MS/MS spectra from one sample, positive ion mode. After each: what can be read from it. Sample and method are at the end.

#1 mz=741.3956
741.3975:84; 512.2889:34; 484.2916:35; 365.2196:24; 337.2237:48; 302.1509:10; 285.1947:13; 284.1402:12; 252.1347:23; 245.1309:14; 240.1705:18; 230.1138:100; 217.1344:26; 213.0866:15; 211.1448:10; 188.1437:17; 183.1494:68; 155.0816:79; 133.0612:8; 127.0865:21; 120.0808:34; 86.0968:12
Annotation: Likely formula C36H52N8O9 ([M+H]+, ion C36H53N8O9+). (p = 0.85). Elutes at 2.5 min.
Chance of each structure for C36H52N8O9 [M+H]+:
- 47% CCC(C)C(NC(=O)C1CCCN1C(=O)CNC(=O)C1CCCN1C(=O)C(N)Cc1ccccc1)C(=O)N1CCCC1C(=O)NC(CC(N)=O)C(=O)O
- 53% other
Annotated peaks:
- 86.0968 C5H12N+
- 120.0808 C8H10N+
- 127.0865 C6H11N2O+
- 133.0612 C4H9N2O3+
- 155.0816 C7H11N2O2+
- 183.1494 C10H19N2O+
- 188.1437 C13H18N+
- 211.1448 C11H19N2O2+
- 213.0866 C9H13N2O4+
- 217.1344 C13H17N2O+
- 230.1138 C9H16N3O4+
- 240.1705 C12H22N3O2+
- 252.1347 C12H18N3O3+
- 284.1402 C16H18N3O2+
- 285.1947 C16H23N5+•
- 337.2237 C17H29N4O3+
- 741.3975 precursor

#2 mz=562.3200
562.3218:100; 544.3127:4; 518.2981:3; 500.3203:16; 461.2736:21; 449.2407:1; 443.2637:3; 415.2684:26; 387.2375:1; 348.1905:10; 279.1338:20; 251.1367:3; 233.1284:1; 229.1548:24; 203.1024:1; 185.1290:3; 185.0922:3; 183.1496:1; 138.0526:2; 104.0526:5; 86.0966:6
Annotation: [M+Na]+ of C26H45N5O7; a weak lead is CCC(C)C(N)C(=O)N1CCCC1C(=O)N1CCCC1C(=O)NC(CC(C)C)C(=O)NC(C(=O)O)C(C)O or something close to it. (p = 0.52). Elutes at 2.5 min.
Chance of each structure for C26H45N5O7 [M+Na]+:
- 26% CCC(C)C(N)C(=O)N1CCCC1C(=O)N1CCCC1C(=O)NC(CC(C)C)C(=O)NC(C(=O)O)C(C)O
- 5% CCC(C)C(N)C(=O)N1CCCC1C(=O)N1CCCC1C(=O)NC(C(=O)NC(C(=O)O)C(C)O)C(C)CC (in silico)
- 3% CC(C)CC(N)C(=O)N1CCCC1C(=O)N1CCCC1C(=O)NC(CC(C)C)C(=O)NC(C(=O)O)C(C)O (in silico)
- 3% CCC(C)C(NC(=O)C1CCCN1C(=O)C1CCCN1C(=O)C(N)CC(C)C)C(=O)NC(C(=O)O)C(C)O (in silico)
- 63% other
Annotated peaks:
- 86.0966 C5H12N+
- 138.0526 C5H9NNaO2+
- 183.1496 C10H19N2O+
- 185.0922 C8H13N2O3+
- 185.1290 C9H17N2O2+
- 203.1024 C8H15N2O4+
- 229.1548 C11H21N2O3+
- 233.1284 C13H17N2O2+
- 251.1367 C11H20N2NaO3+
- 279.1338 C14H19N2O4+
- 443.2637 C22H36N4NaO4+
- 461.2736 C22H38N4NaO5+
- 500.3203 C25H43N5NaO4+
- 562.3218 precursor

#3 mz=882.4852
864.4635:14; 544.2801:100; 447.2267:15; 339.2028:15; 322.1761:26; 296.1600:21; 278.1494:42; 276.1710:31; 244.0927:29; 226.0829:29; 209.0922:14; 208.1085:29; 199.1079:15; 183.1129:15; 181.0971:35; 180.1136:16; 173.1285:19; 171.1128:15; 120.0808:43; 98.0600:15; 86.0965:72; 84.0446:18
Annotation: Small ions: 173.1285 C8H17N2O2+, 171.1128 C8H15N2O2+, 120.0808 C8H10N+, 98.0600 C5H8NO+, 86.0965 C5H12N+, 84.0446 C4H6NO+. Often a marker: 120.0808 (phenylalanine immonium), 86.0965 (leucine or isoleucine immonium), 84.0446 (glutamate or glutamine fragment); isomers are possible. Elutes at 2.5 min.

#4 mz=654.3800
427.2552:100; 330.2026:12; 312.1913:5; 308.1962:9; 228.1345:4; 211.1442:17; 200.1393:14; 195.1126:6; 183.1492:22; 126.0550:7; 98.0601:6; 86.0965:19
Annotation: [M+H]+ of C30H51N7O9; a weak lead is CCC(C)C(NC(=O)C(N)CC(N)=O)C(=O)N1CCCC1C(=O)N1CCCC1C(=O)NC(CC(C)C)C(=O)NC(C(=O)O)C(C)O or something close to it. (p = 0.51). Elutes at 2.5 min.
Chance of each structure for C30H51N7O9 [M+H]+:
- 51% CCC(C)C(NC(=O)C(N)CC(N)=O)C(=O)N1CCCC1C(=O)N1CCCC1C(=O)NC(CC(C)C)C(=O)NC(C(=O)O)C(C)O
- 6% CC(C)CC(NC(=O)C1CCCN1C(=O)C1CCCN1C(=O)C(CC(C)C)NC(=O)C(N)CC(N)=O)C(=O)NC(C(=O)O)C(C)O
- 3% CCC(C)C(NC(=O)C1CCCN1C(=O)C1CCCN1C(=O)C(NC(=O)C(N)CC(N)=O)C(C)CC)C(=O)NC(C(=O)O)C(C)O (in silico)
- 40% other
Annotated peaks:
- 86.0965 C5H12N+
- 98.0601 C5H8NO+
- 126.0550 C6H8NO2+
- 183.1492 C10H19N2O+
- 195.1126 C10H15N2O2+
- 200.1393 C9H18N3O2+
- 211.1442 C11H19N2O2+
- 228.1345 C10H18N3O3+
- 308.1962 C16H26N3O3+
- 312.1913 C15H26N3O4+
- 427.2552 C20H35N4O6+

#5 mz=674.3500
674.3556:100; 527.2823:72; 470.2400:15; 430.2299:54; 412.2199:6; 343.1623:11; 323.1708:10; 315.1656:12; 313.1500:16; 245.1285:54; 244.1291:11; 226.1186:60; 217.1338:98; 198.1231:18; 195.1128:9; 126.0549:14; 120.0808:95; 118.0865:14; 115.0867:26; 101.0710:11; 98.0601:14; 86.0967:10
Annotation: Small ions: 126.0549 C6H8NO2+, 120.0808 C8H10N+, 118.0865 C5H12NO2+, 115.0867 C5H11N2O+, 101.0710 C4H9N2O+, 98.0601 C5H8NO+, 86.0967 C5H12N+. Often a marker: 120.0808 (phenylalanine immonium); isomers are possible. Elutes at 2.5 min.

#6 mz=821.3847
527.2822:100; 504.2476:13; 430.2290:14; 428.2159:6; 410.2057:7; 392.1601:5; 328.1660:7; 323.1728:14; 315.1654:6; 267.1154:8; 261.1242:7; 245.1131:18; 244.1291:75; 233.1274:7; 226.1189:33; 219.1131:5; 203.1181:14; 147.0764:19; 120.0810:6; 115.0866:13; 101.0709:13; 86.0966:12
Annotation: Small ions: 147.0764 C5H11N2O3+, 120.0810 C8H10N+, 115.0866 C5H11N2O+, 101.0709 C4H9N2O+, 86.0966 C5H12N+. Elutes at 2.5 min.

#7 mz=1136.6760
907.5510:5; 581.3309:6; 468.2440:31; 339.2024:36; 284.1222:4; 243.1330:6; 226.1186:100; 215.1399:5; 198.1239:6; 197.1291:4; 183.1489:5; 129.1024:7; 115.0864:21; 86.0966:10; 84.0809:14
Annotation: Small ions: 129.1024 C6H13N2O+, 115.0864 C5H11N2O+, 86.0966 C5H12N+, 84.0809 C5H10N+. Elutes at 2.6 min.

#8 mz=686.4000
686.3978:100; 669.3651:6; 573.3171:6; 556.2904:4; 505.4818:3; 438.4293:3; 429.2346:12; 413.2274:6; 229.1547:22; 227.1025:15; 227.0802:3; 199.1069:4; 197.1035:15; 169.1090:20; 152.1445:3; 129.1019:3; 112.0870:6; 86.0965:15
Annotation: [M+H]+ of C33H51N9O7; a weak lead is CCC(C)C(NC(=O)C1CCCN1C(=O)C(Cc1ccccc1)NC(=O)C1CCCN1C(=O)CNC(=O)C(N)CCCNC(=N)N)C(=O)O or something close to it. Likely class: Polypeptides. This scan alone may not settle the call. (p = 0.62). Elutes at 2.6 min.
Chance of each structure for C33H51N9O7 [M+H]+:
- 62% CCC(C)C(NC(=O)C1CCCN1C(=O)C(Cc1ccccc1)NC(=O)C1CCCN1C(=O)CNC(=O)C(N)CCCNC(=N)N)C(=O)O
- 38% other
Annotated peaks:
- 86.0965 C5H12N+
- 112.0870 C5H10N3+
- 129.1019 C6H13N2O+
- 169.1090 C7H13N4O+
- 197.1035 C8H13N4O2+
- 227.0802 C11H9N5O+•
- 227.1025 C10H15N2O4+
- 229.1547 C11H21N2O3+
- 413.2274 C20H33N2O7+
- 686.3978 precursor

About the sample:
Mass spectrometer: Q Exactive
Run type: medium control
Medium: LB
Project: Pseud Bac timecourse
MassIVE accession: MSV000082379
